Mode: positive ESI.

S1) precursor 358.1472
strong (>30%): 249.0910 115.0758 [C6H11O2+]
medium (5-30%): 250.0944 221.0964 182.0448 [C8H8NO4+] 143.0706 129.0551 [C6H9O3+] 111.0446 [C6H7O2+] 105.0341 [C7H5O+] 101.0604 [C5H9O2+] 73.0658 [C4H9O+]
weak (<5%): 171.0654 [C8H11O4+] 145.0497 [C6H9O4+] 116.0790 105.0705 [C8H9+]
Interpretation: Composition C14H25NNaO8+; not identified further. This ion alone may not settle the call. tR 8.1 min.

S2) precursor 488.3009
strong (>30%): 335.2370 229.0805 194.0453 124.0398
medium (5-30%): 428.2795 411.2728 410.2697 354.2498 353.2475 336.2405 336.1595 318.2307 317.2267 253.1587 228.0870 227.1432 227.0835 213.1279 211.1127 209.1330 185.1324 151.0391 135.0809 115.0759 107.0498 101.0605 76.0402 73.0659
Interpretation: Neutral losses: C2H4O2 to 428.2795. Fragments with one fitting formula: 101.0605 C5H9O2+, 76.0402 C2H6NO2+, 73.0659 C4H9O+. No formula scored well. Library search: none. tR 8.2 min.

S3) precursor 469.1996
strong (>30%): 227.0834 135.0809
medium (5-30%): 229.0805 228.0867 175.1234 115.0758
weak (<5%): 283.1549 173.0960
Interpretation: Ranked ion formulas (unconfirmed): C22H33N2O7S+ 0.09. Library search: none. tR 8.0 min.

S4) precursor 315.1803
strong (>30%): 143.1070 [C8H15O2+] 125.0966 [C8H13O+] 73.0658 [C4H9O+] 71.0502 [C4H7O+]
medium (5-30%): 255.1594 [C14H23O4+ loss of C2H4O2] 189.1125 [C9H17O4+] 179.1434 [C12H19O+] 173.0812 [C8H13O4+] 171.1015 [C9H15O3+] 171.0655 [C8H11O4+] 161.1323 [C12H17+] 144.1107 129.0551 [C6H9O3+] 127.0759 [C7H11O2+] 115.0758 [C6H11O2+] 111.0445 [C6H7O2+] 105.0704 [C8H9+] 105.0341 [C7H5O+] 101.0604 [C5H9O2+] 101.0240 [C4H5O3+] 97.1020 [C7H13+] 95.0864 [C7H11+] 89.0606 [C4H9O2+] 85.0657 [C5H9O+] 83.0864 [C6H11+] 81.0708 [C6H9+] 76.0403 71.0864 [C5H11+]
Interpretation: Ion formula probably C16H27O6+. A better scan would help confirm this. tR 8.2 min.
Possible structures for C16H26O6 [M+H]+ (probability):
O=C(OCCCCO)C1CC=CCC1C(=O)OCCCCO (in silico) (0.07)
bis(3-hydroxybutyl) cyclohex-4-ene-1,2-dicarboxylate, CC(O)CCOC(=O)C1CC=CCC1C(=O)OCCC(C)O (0.06)
bis(2-hydroxybutyl) cyclohex-4-ene-1,2-dicarboxylate, CCC(O)COC(=O)C1CC=CCC1C(=O)OCC(O)CC (0.04)
not listed (0.83)

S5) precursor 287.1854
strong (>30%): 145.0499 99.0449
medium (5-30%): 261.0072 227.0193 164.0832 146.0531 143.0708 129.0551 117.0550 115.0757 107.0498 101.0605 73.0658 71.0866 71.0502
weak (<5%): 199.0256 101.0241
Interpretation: Fragments with one fitting formula: 117.0550 C5H9O3+, 101.0605 C5H9O2+, 99.0449 C5H7O2+, 73.0658 C4H9O+, 71.0866 C5H11+, 71.0502 C4H7O+. No formula scored well. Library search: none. tR 8.1 min.

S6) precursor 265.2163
strong (>30%): 225.1121 205.1953 [C15H25+ loss of C2H4O2] 151.0393 149.1326 [C11H17+] 135.1171 [C10H15+] 123.1174 [C9H15+] 121.1016 [C9H13+] 115.0758 [C6H11O2+] 111.0445 [C6H7O2+] 109.1017 [C8H13+] 107.0860 [C8H11+] 105.0705 [C8H9+] 97.1019 [C7H13+] 95.0863 [C7H11+]
medium (5-30%): 226.1151 193.1016 179.0341 163.1482 [C12H19+] 125.0602 [C7H9O2+] 121.0288 117.0551 113.9641 93.0710 [C7H9+] 83.0863 [C6H11+] 81.0709 [C6H9+] 73.0658 [C4H9O+] 69.0710 [C5H9+] 55.0554 [C4H7+]
Interpretation: Composition C17H29O2+; not identified further. tR 8.1 min.

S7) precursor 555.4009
strong (>30%): 520.3635 [C30H50NO6+ loss of H2O + NH3] 502.3528 [C30H48NO5+ loss of 2 H2O + NH3] 485.3453 484.3423 [C30H46NO4+ loss of H9NO3] 467.3353 466.3318 [C30H44NO3+ loss of H11NO4] 337.2528
medium (5-30%): 521.3668 503.3555 468.2723 413.2877 412.2847 [C23H40O6+•] 394.2739 338.2563 320.2458 319.2423 227.1435 [C16H19O+] 175.1234 [C11H15N2+] 130.0867 [C6H12NO2+] 76.0403 [C2H6NO2+]
weak (<5%): 486.3474 468.3386 230.1387 [C11H20NO4+] 213.1642 [C16H21+] 148.0972 [C6H14NO3+]
Interpretation: Ion C30H55N2O7+, likely [M+NH4]+ of C30H51NO7; structure open. Likely class: Steroids and steroid derivatives. tR 8.1 min.

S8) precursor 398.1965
strong (>30%): 115.0758 [C6H11O2+]
medium (5-30%): 398.1931 [C23H28NO5+ (precursor)] 366.1701 [C22H24NO4+ loss of CH4O] 338.1764 [C21H24NO3+ loss of C2H4O2] 299.1107 285.0953 257.0995 171.0269 143.0708 121.0651 [C8H9O+] 117.0552 [C5H9O3+] 107.0497 [C7H7O+] 105.0706 [C8H9+] 101.0604 [C5H9O2+] 73.0658 [C4H9O+] 71.0866 [C5H11+] 69.0710 [C5H9+]
weak (<5%): 348.1588 [C22H22NO3+ loss of CH6O2] 336.1591 [C21H22NO3+ loss of C2H6O2] 320.1644 [C21H22NO2+ loss of C2H6O3] 250.0165 221.1173 [C13H17O3+] 129.0549 [C6H9O3+] 121.0287 [C7H5O2+] 86.0974 [C5H12N+]
Interpretation: Ion formula probably C23H28NO5+. This ion alone may not settle the call. tR 8.2 min.

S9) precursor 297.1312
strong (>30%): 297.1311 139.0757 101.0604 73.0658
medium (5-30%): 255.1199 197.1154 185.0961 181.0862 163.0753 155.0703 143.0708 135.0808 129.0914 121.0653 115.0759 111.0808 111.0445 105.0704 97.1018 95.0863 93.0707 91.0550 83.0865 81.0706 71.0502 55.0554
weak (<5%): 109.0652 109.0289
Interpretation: Fragments with one fitting formula: 105.0704 C8H9+, 101.0604 C5H9O2+, 97.1018 C7H13+, 95.0863 C7H11+, 93.0707 C7H9+, 91.0550 C7H7+, 83.0865 C6H11+, 81.0706 C6H9+, 73.0658 C4H9O+, 71.0502 C4H7O+, 55.0554 C4H7+. Ranked ion formulas (unconfirmed): C15H21O6+ 0.21. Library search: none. tR 8.2 min.

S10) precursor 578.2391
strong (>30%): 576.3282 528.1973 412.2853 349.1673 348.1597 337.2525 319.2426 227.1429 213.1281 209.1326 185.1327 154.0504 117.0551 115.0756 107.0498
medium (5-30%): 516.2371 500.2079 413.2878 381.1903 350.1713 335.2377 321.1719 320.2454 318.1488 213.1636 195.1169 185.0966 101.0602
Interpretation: Fragments with one fitting formula: 117.0551 C5H9O3+. No formula scored well. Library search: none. tR 8.1 min.

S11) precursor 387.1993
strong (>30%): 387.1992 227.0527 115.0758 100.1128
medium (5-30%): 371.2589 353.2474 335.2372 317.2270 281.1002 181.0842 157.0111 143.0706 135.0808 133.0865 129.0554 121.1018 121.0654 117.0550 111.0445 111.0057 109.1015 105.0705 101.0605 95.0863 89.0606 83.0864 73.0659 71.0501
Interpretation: Fragments with one fitting formula: 129.0554 C6H9O3+, 121.1018 C9H13+, 117.0550 C5H9O3+, 109.1015 C8H13+, 105.0705 C8H9+, 101.0605 C5H9O2+, 100.1128 C6H14N+, 95.0863 C7H11+, 89.0606 C4H9O2+, 83.0864 C6H11+, 73.0659 C4H9O+, 71.0501 C4H7O+. No formula scored well. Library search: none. tR 8.1 min.

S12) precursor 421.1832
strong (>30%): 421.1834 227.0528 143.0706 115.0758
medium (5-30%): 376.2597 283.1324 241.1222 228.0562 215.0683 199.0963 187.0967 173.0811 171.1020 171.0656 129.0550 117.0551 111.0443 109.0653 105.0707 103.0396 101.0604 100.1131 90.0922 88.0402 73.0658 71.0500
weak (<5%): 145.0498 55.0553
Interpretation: Fragments with one fitting formula: 117.0551 C5H9O3+, 105.0707 C8H9+, 103.0396 C4H7O3+, 100.1131 C6H14N+, 90.0922 C4H12NO+, 88.0402 C3H6NO2+, 73.0658 C4H9O+, 71.0500 C4H7O+. Ranked ion formulas (unconfirmed): C20H30NaO8+ 0.19. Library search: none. tR 8.1 min.

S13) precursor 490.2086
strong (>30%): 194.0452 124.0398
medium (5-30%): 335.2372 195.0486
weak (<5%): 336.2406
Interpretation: Ranked ion formulas (unconfirmed): C26H36NO4S2+ 0.28. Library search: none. tR 8.2 min.

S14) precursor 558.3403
strong (>30%): 558.3403 [C30H49NNaO7+ (precursor)]
weak (<5%): 521.3682 503.3577 488.2982 [C26H43NNaO6+ loss of C4H6O] 487.2864 486.3479 486.2833 [C26H41NNaO6+ loss of C4H8O] 485.3449 470.2871 [C26H41NNaO5+ loss of C4H8O2] 468.3400 467.3358 413.2872 [C21H42NaO6+] 411.2501 [C24H36NaO4+] 338.2557 [C16H36NO6+] 337.2521 175.1232 117.0551 [C5H9O3+] 115.0758 [C6H11O2+] 107.0496 [C7H7O+]
Interpretation: Ion formula probably C30H49NNaO7+. This ion alone may not settle the call. tR 8.1 min.

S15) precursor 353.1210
strong (>30%): 241.1045 [C10H18NaO5+] 239.0526 [C9H12NaO6+]
medium (5-30%): 353.1200 [C15H22NaO8+ (precursor)] 240.0558 151.0367 [C6H8NaO3+] 115.0757 [C6H11O2+] 73.0658 [C4H9O+]
weak (<5%): 271.1693 143.0706 105.0705 [C8H9+]
Interpretation: Ion formula probably C15H22NaO8+. tR 8.1 min.

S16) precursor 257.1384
strong (>30%): 159.0654 [C7H11O4+ loss of C6H10O] 114.1282 101.0605 [C5H9O2+] 101.0241 [C4H5O3+] 97.1020 [C7H13+] 73.0658 [C4H9O+] 55.0554 [C4H7+]
medium (5-30%): 257.1400 [C13H21O5+ (precursor)] 255.1196 156.1386 155.0705 [C8H11O3+] 145.0498 [C6H9O4+] 143.0708 141.0910 [C8H13O2+] 127.0760 [C7H11O2+] 117.0553 [C5H9O3+] 115.0757 [C6H11O2+] 115.0396 [C5H7O3+] 99.0449 [C5H7O2+] 98.1053 95.0864 [C7H11+] 87.0448 [C4H7O2+] 86.0972 81.0708 [C6H9+] 71.0866 [C5H11+] 71.0502 [C4H7O+] 69.0709 [C5H9+] 57.0710 [C4H9+]
Interpretation: Ion formula probably C13H21O5+. This ion alone may not settle the call. tR 8.2 min.

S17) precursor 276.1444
strong (>30%): 115.0758 [C6H11O2+] 97.1020 [C7H13+]
medium (5-30%): 143.0706 117.0551 [C5H9O3+] 115.1122 [C7H15O+] 105.0705 [C8H9+] 101.0604 [C5H9O2+] 101.0240 [C4H5O3+] 98.1053 73.0658 [C4H9O+] 69.0709 [C5H9+] 55.0553 [C4H7+]
weak (<5%): 171.1018 [C9H15O3+] 119.0706 [C5H11O3+]
Interpretation: Ion formula probably C12H22NO6+. tR 8.2 min.

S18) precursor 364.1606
strong (>30%): 143.0706 115.0758 [C6H11O2+]
medium (5-30%): 329.1740 301.1798 273.1849 187.0965 [C9H15O4+] 187.0604 [C8H11O5+] 164.0832 159.0653 [C7H11O4+] 145.0498 [C6H9O4+] 144.0740 129.0915 [C7H13O2+] 117.0550 [C5H9O3+] 116.0791 105.0706 [C8H9+] 101.0605 [C5H9O2+] 73.0658 [C4H9O+]
weak (<5%): 171.1019 [C9H15O3+] 69.0710 [C5H9+]
Interpretation: Ion formula probably C15H26NO9+. This ion alone may not settle the call. tR 8.1 min.

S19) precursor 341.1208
strong (>30%): 341.1202 [C14H22NaO8+ (precursor)] 281.0996 [C12H18NaO6+ loss of C2H4O2] 243.1228 240.2322 199.0967 [C10H15O4+] 183.1021 [C10H15O3+] 115.0758 [C6H11O2+] 105.0706 [C8H9+] 101.0604 [C5H9O2+] 73.0658 [C4H9O+]
medium (5-30%): 339.1419 325.1255 305.1375 267.0844 [C11H16NaO6+ loss of C3H6O2] 255.1202 [C11H20NaO5+ loss of C3H2O3] 241.0687 [C9H14NaO6+] 227.0893 [C9H16NaO5+] 227.0533 [C8H12NaO6+] 199.0586 [C7H12NaO5+] 183.0632 [C7H12NaO4+] 171.0653 [C8H11O4+] 143.1071 [C8H15O2+] 143.0707 129.0550 [C6H9O3+] 127.0395 [C6H7O3+] 111.0447 [C6H7O2+] 86.0609 71.0503 [C4H7O+]
Interpretation: Ion C14H22NaO8+, likely [M+Na]+ of C14H22O8; structure open. tR 8.2 min.

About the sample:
Organism: Fusarium fujikuroi
Instrument: Q Exactive
This injection: material: culture extract; treatment: conditioned medium of R. solanacearum ΔrmyA mutant (no ralsolamycin); medium: high-nitrogen ICI medium (60 mM NH4NO3)
Data set: Fusarium
